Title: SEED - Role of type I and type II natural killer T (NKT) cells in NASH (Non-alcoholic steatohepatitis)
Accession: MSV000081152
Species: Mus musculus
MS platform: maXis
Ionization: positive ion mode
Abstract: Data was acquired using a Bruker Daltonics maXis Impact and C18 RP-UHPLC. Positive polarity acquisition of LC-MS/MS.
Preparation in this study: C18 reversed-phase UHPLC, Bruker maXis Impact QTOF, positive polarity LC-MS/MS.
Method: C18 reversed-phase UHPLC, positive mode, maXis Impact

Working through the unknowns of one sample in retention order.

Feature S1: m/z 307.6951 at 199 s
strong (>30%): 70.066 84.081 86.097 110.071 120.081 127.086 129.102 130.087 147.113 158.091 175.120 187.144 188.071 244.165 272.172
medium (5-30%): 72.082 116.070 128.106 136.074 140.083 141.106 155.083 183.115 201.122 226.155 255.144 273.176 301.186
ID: By mass alone: 86.097 C5H12N+, 84.081 C5H10N+. Formula: undetermined. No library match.

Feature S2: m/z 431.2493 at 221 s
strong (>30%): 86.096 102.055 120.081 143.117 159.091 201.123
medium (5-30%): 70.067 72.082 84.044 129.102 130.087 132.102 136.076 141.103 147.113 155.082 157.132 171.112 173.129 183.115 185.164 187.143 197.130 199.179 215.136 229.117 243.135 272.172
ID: By mass alone: 147.113 C6H15N2O2+, 141.103 C7H13N2O+, 136.076 C8H10NO+, 132.102 C6H14NO2+, 130.087 C6H12NO2+, 129.102 C6H13N2O+, 102.055 C4H8NO2+, 86.096 C5H12N+, 84.044 C4H6NO+. Formula: undetermined. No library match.

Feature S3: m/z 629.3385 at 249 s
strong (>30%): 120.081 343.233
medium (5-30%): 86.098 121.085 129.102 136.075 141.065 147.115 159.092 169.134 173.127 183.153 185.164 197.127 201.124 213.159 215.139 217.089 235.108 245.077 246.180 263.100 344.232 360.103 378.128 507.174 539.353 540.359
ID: By mass alone: 169.134 C9H17N2O+, 159.092 C10H11N2+, 129.102 C6H13N2O+. Formula: undetermined. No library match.

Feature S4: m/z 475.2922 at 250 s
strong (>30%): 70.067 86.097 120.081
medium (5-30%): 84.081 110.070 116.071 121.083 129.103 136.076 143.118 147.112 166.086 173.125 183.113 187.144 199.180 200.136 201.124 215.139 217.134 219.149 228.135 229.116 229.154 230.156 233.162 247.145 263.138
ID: By mass alone: 147.112 C6H15N2O2+, 143.118 C7H15N2O+, 136.076 C8H10NO+, 116.071 C5H10NO2+, 84.081 C5H10N+. Formula: undetermined. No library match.

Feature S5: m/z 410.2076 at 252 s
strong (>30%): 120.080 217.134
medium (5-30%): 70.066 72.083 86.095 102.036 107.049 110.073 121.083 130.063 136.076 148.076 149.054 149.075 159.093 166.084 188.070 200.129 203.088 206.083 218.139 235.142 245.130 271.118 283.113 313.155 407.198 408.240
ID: Best ion formula, uncertain: C23H28N3O4+. Confidence 0.54.
Fragment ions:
  313.155 = C18H21N2O3+ loss of C5H7NO
  217.134 = C13H17N2O+
  206.083 = C14H10N2+•
  188.070 = C11H10NO2+
  148.076 = C9H10NO+
  136.076 = C8H10NO+
  107.049 = C7H7O+
  70.066 = C4H8N+
Structure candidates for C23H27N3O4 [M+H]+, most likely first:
  Pro-Phe-Phe, O=C(O)C(Cc1ccccc1)NC(=O)C(Cc1ccccc1)NC(=O)C1CCCN1: 0.12
  not listed: 0.88

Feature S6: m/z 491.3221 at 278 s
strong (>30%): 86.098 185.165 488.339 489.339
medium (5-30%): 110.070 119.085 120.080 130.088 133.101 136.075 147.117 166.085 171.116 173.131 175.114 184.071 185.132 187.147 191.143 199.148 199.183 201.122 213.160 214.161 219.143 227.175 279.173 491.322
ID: Best ion formula, uncertain: C26H43N4O5+.

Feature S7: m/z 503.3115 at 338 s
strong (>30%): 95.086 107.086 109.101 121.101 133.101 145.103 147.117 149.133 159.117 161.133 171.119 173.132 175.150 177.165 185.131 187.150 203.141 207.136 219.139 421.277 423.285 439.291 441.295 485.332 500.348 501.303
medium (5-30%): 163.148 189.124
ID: By mass alone: 163.148 C12H19+, 159.117 C12H15+, 147.117 C11H15+, 133.101 C10H13+, 121.101 C9H13+, 109.101 C8H13+, 107.086 C8H11+, 95.086 C7H11+. Formula: undetermined. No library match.

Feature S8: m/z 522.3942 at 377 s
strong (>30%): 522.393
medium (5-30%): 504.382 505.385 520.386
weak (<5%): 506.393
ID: Best ion formula, uncertain: C34H52NO3+. Confidence 0.55.
Fragment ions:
  522.393 = precursor
  504.382 = C34H50NO2+ loss of H2O
